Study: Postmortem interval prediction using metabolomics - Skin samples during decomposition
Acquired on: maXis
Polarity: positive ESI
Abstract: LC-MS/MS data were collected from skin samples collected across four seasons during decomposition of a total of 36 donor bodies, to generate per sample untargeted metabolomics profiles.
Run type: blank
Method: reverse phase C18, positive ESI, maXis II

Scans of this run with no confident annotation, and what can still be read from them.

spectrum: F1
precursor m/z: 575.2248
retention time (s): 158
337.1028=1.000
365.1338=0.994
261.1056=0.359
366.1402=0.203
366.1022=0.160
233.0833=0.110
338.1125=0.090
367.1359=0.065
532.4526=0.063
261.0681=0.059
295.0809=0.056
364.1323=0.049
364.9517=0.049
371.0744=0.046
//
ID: Likely formula C31H36O9 ([M+Na]+, ion C31H36NaO9+). (p = 0.77).
Assigned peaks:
- 365.1338: C20H22NaO5+
- 337.1028: C18H18NaO5+
- 233.0833: C13H13O4+

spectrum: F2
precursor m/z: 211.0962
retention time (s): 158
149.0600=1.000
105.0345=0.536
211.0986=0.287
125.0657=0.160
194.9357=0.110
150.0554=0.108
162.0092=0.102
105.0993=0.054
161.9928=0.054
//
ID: [M+H]+ of C11H14O4, probably 2-(2-Hydroxyethoxy)ethyl benzoate, O=C(OCCOCCO)c1ccccc1. A better scan would help confirm this. (p = 0.77).
Assigned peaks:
- 211.0986: precursor
- 149.0600: C9H9O2+ (piece *CCOC(=O)c1ccccc1)
- 105.0345: C7H5O+ benzoyl
Candidates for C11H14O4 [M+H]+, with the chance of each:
- 2-(2-Hydroxyethoxy)ethyl benzoate, O=C(OCCOCCO)c1ccccc1 77%
- not listed 23%

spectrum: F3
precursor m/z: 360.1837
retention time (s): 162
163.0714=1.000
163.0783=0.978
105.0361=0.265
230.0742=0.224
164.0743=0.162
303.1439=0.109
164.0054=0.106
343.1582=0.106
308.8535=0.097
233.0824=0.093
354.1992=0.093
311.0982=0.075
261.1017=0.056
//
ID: Best ion formula, uncertain: C20H26NO5+. A better scan would help confirm this. Much of the strong signal is not assigned to this ion.

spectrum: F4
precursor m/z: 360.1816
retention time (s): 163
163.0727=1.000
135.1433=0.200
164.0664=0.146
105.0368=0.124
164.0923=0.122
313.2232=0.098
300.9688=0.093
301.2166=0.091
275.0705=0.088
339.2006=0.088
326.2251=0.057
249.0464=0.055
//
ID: The ion is C20H26NO5+. A better scan would help confirm this. Much of the strong signal is not assigned to this ion.

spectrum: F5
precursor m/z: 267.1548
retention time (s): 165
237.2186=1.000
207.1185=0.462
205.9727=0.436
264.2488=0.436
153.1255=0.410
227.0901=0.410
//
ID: Best ion formula, uncertain: C13H24NaO4+. A better scan would help confirm this.

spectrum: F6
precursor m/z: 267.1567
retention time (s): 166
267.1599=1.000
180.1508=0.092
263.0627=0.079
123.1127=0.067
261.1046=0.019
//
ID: Best ion formula, uncertain: C15H23O4+. A better scan would help confirm this.

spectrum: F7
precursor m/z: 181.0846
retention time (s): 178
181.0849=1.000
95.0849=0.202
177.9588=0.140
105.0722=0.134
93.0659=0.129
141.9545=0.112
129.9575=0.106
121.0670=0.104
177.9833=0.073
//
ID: Best ion formula, uncertain: C10H13O3+. This ion alone may not settle the call.

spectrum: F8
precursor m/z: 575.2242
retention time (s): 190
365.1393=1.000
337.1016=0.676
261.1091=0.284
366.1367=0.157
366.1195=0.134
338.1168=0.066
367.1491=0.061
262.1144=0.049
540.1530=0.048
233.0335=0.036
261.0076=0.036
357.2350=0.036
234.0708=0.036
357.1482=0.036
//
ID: Likely formula C31H36O9 ([M+Na]+, ion C31H36NaO9+). (p = 0.77).
Assigned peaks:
- 367.1491: C20H24NaO5+
- 337.1016: C18H18NaO5+
- 261.1091: C13H18NaO4+
